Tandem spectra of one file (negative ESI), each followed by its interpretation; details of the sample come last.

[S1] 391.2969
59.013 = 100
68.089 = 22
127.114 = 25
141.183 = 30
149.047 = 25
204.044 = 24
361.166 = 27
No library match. Candidate ion formulas, none certain: C23H39N2O3-, score 0.53. If right, neutral C23H40N2O3, [M-H]-. tR 3.0 min. Energy setting: 35.

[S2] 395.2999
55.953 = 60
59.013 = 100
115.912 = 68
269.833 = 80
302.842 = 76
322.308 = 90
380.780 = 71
Ion formula probably C23H40NO4-. What was isolated is the M+1 isotope of that ion. tR 3.0 min. Energy setting: 35.

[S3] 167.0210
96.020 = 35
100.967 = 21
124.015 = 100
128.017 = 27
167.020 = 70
[M-H]- of C5H4N4O3; a weak lead is Uric acid, O=c1[nH]c(=O)c2[nH]c(O)nc2[nH]1 or something close to it. Confidence 0.64. tR 3.1 min. Energy setting: 35.
Annotated peaks: 96.020: C3H2N3O- loss of C2HNO2; 124.015: C4H2N3O2- loss of HNCO; 167.020: C5H3N4O3- precursor
Chance of each structure for C5H4N4O3 [M-H]-: Uric acid, O=c1[nH]c(=O)c2[nH]c(O)nc2[nH]1 32%; other 68%

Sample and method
Organism: Vibrio cholerae
Acquired on: Thermo Fusion Orbitrap
Method: hilic neg
Material: bacterial cells
Strain: N16961 background
Run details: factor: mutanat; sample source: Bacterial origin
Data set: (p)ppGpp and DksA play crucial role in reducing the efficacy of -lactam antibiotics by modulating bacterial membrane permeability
